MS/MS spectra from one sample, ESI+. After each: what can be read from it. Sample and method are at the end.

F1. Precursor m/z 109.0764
66.0344 20
67.0422 15
67.0549 31 C5H7+ (loss of CH2N2)
68.0500 297 C4H6N+ (loss of C2H3N)
69.0452 409 C3H5N2+ (loss of C3H4)
70.0657 143 C4H8N+ (loss of C2HN)
70.9892 14
77.9992 53
80.0500 72 C5H6N+ (loss of CH3N)
81.0451 32 C4H5N2+ (loss of C2H4)
82.0655 86 C5H8N+ (loss of HCN)
83.0607 92 C4H7N2+ (loss of C2H2)
86.0066 47
87.0044 594
88.0046 220
92.0498 14
93.0449 72 C5H5N2+ (loss of CH4)
96.0097 79
97.0098 87
98.0143 13
109.0762 999 C6H9N2+ (precursor)
ID: Composition C6H9N2+; not identified further. Retention 3.6 min.

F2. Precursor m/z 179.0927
55.0549 139 C4H7+ (loss of C4H4N4O)
56.9429 130
59.0610 137 C2H7N2+ (loss of C6H4N2O)
68.0500 140 C4H6N+ (loss of C4H5N3O)
69.0452 141 C3H5N2+ (loss of C5H6N2O)
70.0656 147 C4H8N+ (loss of C4H3N3O)
72.0814 148
72.9377 240
95.0606 392 C5H7N2+ (loss of C3H4N2O)
96.0558 133 C4H6N3+ (loss of C4H5NO)
97.0403 177 C4H5N2O+ (loss of C4H6N2)
97.0764 230 C5H9N2+ (loss of C3H2N2O)
98.0713 211 C4H8N3+ (loss of C4H3NO)
99.0554 244 C4H7N2O+ (loss of C4H4N2)
101.0348 203
110.0715 224 C5H8N3+ (loss of C3H3NO)
111.0919 166 C6H11N2+ (loss of C2N2O)
112.0868 175 C5H10N3+ (loss of C3HNO)
112.9672 165
113.9637 999
116.9720 535
118.9674 150
122.0712 208 C6H8N3+ (loss of C2H3NO)
123.0915 125 C7H11N2+ (loss of CN2O)
124.0867 151 C6H10N3+ (loss of C2HNO)
131.9741 226
136.0866 181 C7H10N3+ (loss of HNCO)
137.0820 994 C6H9N4+ (loss of C2H2O)
138.1021 271
139.0976 311
139.9877 448
140.0815 224 C6H10N3O+ (loss of C2HN)
141.9589 245
154.9903 212
159.9692 195
179.0931 298 C8H11N4O+ (precursor)
ID: Ion formula probably C8H11N4O+. A better scan would help confirm this. Retention 3.7 min.

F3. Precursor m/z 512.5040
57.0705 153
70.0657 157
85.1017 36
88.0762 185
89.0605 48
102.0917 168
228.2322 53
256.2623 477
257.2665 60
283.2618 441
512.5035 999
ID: Composition C32H66NO3+; not identified further. Retention 3.9 min.

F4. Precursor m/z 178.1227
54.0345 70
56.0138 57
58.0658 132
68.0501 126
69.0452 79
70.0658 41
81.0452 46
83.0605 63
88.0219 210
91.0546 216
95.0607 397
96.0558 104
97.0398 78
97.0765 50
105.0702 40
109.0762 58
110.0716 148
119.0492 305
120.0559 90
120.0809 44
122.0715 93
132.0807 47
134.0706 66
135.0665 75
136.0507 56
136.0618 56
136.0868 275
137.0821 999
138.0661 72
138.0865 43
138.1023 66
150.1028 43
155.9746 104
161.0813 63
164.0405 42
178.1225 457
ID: Composition C11H16NO+; not identified further. Retention 3.9 min.

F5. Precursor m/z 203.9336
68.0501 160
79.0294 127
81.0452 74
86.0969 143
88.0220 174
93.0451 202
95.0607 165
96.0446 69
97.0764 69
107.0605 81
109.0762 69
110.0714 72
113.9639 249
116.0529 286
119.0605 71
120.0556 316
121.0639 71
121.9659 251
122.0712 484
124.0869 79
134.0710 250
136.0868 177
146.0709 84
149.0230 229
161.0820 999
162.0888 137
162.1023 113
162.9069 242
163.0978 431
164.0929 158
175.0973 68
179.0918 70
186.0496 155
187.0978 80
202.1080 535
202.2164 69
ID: Formula: undetermined. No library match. Retention 4.0 min.

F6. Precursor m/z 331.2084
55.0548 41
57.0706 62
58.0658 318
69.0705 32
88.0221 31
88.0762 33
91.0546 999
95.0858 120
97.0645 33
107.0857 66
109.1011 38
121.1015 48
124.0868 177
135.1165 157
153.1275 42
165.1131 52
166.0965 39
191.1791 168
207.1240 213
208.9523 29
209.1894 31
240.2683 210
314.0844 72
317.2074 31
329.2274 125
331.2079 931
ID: By mass alone: 135.1165 C10H15+, 124.0868 C6H10N3+, 107.0857 C8H11+, 95.0858 C7H11+, 91.0546 C7H7+, 58.0658 C3H8N+, 57.0706 C4H9+. Candidate ion formulas, none certain: C13H27N6O4+, score 0.09. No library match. Retention 4.1 min.

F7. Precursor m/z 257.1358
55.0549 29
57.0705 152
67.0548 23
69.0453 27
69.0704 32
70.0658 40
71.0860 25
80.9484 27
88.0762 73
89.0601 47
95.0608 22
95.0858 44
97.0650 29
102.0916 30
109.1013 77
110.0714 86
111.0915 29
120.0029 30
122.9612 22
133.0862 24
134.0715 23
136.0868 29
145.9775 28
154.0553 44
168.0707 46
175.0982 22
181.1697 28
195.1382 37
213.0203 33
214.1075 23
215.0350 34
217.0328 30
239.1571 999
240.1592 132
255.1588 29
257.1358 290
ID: By mass alone: 110.0714 C5H8N3+, 88.0762 C4H10NO+, 57.0705 C4H9+. Formula: undetermined. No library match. Retention 4.1 min.

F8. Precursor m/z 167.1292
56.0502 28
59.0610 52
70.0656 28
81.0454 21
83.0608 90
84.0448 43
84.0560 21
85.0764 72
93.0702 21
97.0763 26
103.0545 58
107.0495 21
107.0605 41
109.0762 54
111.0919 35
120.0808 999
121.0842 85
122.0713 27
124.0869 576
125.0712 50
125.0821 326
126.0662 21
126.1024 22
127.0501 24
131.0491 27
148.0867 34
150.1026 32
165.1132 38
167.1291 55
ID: Composition C8H15N4+; not identified further. Retention 4.3 min.

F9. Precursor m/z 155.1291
55.0549 61 C4H7+ (loss of C3H8N4)
56.0502 60 C3H6N+ (loss of C4H9N3)
58.0658 93 C3H8N+ (loss of C4H7N3)
59.0611 67 C2H7N2+ (loss of C5H8N2)
68.0501 73 C4H6N+ (loss of C3H9N3)
69.0453 139 C3H5N2+ (loss of C4H10N2)
70.0657 222 C4H8N+ (loss of C3H7N3)
71.0609 77 C3H7N2+ (loss of C4H8N2)
72.0450 87
72.0813 154 C4H10N+ (loss of C3H5N3)
73.0765 91 C3H9N2+ (loss of C4H6N2)
81.0451 60 C4H5N2+ (loss of C3H10N2)
83.0609 76 C4H7N2+ (loss of C3H8N2)
84.0812 58 C5H10N+ (loss of C2H5N3)
85.0764 101 C4H9N2+ (loss of C3H6N2)
86.0604 62
86.0968 59 C5H12N+ (loss of C2H3N3)
95.0607 131 C5H7N2+ (loss of C2H8N2)
97.0763 115 C5H9N2+ (loss of C2H6N2)
98.0479 93
98.0716 62 C4H8N3+ (loss of C3H7N)
109.0762 94 C6H9N2+ (loss of CH6N2)
110.0715 307 C5H8N3+ (loss of C2H7N)
111.0918 191 C6H11N2+ (loss of CH4N2)
112.0871 468 C5H10N3+ (loss of C2H5N)
113.0347 172
113.0709 78
113.1074 75 C6H13N2+ (loss of CH2N2)
114.0664 62
114.0915 76
114.1027 202 C5H12N3+ (loss of C2H3N)
136.0868 134
138.1024 57 C7H12N3+ (loss of NH3)
153.1133 211
153.1384 999
155.1288 354 C7H15N4+ (precursor)
ID: Composition C7H15N4+; not identified further. Retention 4.3 min.

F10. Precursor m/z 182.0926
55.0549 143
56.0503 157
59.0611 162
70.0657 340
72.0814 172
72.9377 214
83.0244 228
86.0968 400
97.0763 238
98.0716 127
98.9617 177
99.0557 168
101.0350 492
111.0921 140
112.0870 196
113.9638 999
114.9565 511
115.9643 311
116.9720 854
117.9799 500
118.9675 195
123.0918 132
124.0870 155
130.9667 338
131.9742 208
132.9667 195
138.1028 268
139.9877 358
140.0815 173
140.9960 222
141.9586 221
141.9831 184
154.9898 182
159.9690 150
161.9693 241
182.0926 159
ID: Ion formula probably C8H12N3O2+. This spectrum alone may not be enough to confirm it. Some main peaks are unassigned, so the spectrum may be mixed. Retention 4.5 min.

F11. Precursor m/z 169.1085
55.0550 115 C4H7+ (loss of C3H6N4O)
56.0502 100 C3H6N+ (loss of C4H7N3O)
59.0610 214 C2H7N2+ (loss of C5H6N2O)
65.0392 46 C5H5+ (loss of C2H8N4O)
68.0499 57 C4H6N+ (loss of C3H7N3O)
70.0657 121 C4H8N+ (loss of C3H5N3O)
72.0449 499 C3H6NO+ (loss of C4H7N3)
72.0813 84 C4H10N+ (loss of C3H3N3O)
81.0452 110 C4H5N2+ (loss of C3H8N2O)
82.0656 49 C5H8N+ (loss of C2H5N3O)
83.0608 106 C4H7N2+ (loss of C3H6N2O)
83.0859 130
84.0448 148 C4H6NO+ (loss of C3H7N3)
84.0559 78 C3H6N3+ (loss of C4H7NO)
84.0812 96 C5H10N+ (loss of C2H3N3O)
85.0765 625 C4H9N2+ (loss of C3H4N2O)
89.0713 482 C3H9N2O+ (loss of C4H4N2)
92.0498 682 C6H6N+ (loss of CH7N3O)
93.0576 999 C6H7N+•
97.0764 94 C5H9N2+ (loss of C2H4N2O)
98.0715 132 C4H8N3+ (loss of C3H5NO)
109.0762 139 C6H9N2+ (loss of CH4N2O)
110.0718 80 C5H8N3+ (loss of C2H5NO)
111.0919 217 C6H11N2+ (loss of CH2N2O)
112.0873 47 C5H10N3+ (loss of C2H3NO)
121.0840 83
122.0714 48 C6H8N3+ (loss of CH5NO)
124.0870 450 C6H10N3+ (loss of CH3NO)
125.0822 372 C5H9N4+ (loss of C2H4O)
126.1023 74 C6H12N3+ (loss of HNCO)
127.0503 54
130.0496 94
150.1024 68
153.0698 58
167.1293 99
169.1088 64 C7H13N4O+ (precursor)
ID: Likely formula C7H12N4O ([M+H]+, ion C7H13N4O+). Retention 4.6 min.

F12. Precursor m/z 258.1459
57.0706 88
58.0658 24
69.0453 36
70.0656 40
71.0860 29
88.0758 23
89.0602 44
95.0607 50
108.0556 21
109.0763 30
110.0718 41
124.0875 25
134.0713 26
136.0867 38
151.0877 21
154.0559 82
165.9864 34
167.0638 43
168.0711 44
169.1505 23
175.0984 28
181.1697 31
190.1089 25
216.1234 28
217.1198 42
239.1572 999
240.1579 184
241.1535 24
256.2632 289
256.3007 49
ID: By mass alone: 95.0607 C5H7N2+, 57.0706 C4H9+. Formula: undetermined. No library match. Retention 4.8 min.

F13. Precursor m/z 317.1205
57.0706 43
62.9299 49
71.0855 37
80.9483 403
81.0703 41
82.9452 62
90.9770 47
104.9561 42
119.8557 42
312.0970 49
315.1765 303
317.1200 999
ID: By mass alone: 81.0703 C6H9+, 71.0855 C5H11+, 57.0706 C4H9+. Formula: undetermined. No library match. Retention 4.9 min.

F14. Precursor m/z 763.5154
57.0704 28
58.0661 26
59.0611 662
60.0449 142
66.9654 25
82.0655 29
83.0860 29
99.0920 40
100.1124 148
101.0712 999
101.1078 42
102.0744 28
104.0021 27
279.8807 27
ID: By mass alone: 101.0712 C4H9N2O+, 100.1124 C6H14N+, 60.0449 C2H6NO+, 59.0611 C2H7N2+. Formula: undetermined. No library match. Retention 5.3 min.

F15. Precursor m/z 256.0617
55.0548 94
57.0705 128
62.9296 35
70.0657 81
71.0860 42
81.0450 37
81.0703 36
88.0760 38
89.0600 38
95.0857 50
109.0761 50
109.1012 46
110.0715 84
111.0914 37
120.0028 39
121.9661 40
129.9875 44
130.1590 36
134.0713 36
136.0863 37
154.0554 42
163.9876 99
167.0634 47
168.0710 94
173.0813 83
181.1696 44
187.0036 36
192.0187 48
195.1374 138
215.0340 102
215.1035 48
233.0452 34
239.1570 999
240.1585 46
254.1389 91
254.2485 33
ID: By mass alone: 70.0657 C4H8N+, 55.0548 C4H7+. Formula: undetermined. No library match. Retention 5.3 min.

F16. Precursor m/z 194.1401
56.0502 284 C3H6N+ (loss of C6H10N4)
58.0658 268 C3H8N+ (loss of C6H8N4)
59.0612 197 C2H7N2+ (loss of C7H9N3)
68.0501 279 C4H6N+ (loss of C5H10N4)
69.0453 261 C3H5N2+ (loss of C6H11N3)
70.0657 444 C4H8N+ (loss of C5H8N4)
81.0453 277 C4H5N2+ (loss of C5H11N3)
83.0608 340 C4H7N2+ (loss of C5H9N3)
85.0765 207 C4H9N2+ (loss of C5H7N3)
89.0601 371
95.0606 256 C5H7N2+ (loss of C4H9N3)
97.0763 320 C5H9N2+ (loss of C4H7N3)
98.0715 168 C4H8N3+ (loss of C5H8N2)
107.0491 184
108.0558 157 C5H6N3+ (loss of C4H10N2)
109.0763 428 C6H9N2+ (loss of C3H7N3)
110.0714 615 C5H8N3+ (loss of C4H8N2)
111.0919 512 C6H11N2+ (loss of C3H5N3)
112.0873 464 C5H10N3+ (loss of C4H6N2)
120.0806 366
122.0714 208 C6H8N3+ (loss of C3H8N2)
124.0869 322 C6H10N3+ (loss of C3H6N2)
134.0714 183 C7H8N3+ (loss of C2H8N2)
135.0442 771
136.0869 709 C7H10N3+ (loss of C2H6N2)
138.0661 999
138.1024 188 C7H12N3+ (loss of C2H4N2)
149.0596 155
149.0816 237 C7H9N4+ (loss of C2H7N)
150.1026 311 C8H12N3+ (loss of CH4N2)
151.0974 479 C7H11N4+ (loss of C2H5N)
152.1182 252 C8H14N3+ (loss of CH2N2)
153.1133 394 C7H13N4+ (loss of C2H3N)
177.1132 199
192.1240 227
194.1398 403 C9H16N5+ (precursor)
ID: Ion formula probably C9H16N5+. Retention 5.3 min.

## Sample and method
Acquired on: Q Exactive Plus
Method: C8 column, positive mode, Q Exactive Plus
Run type: pooled QC
Dataset: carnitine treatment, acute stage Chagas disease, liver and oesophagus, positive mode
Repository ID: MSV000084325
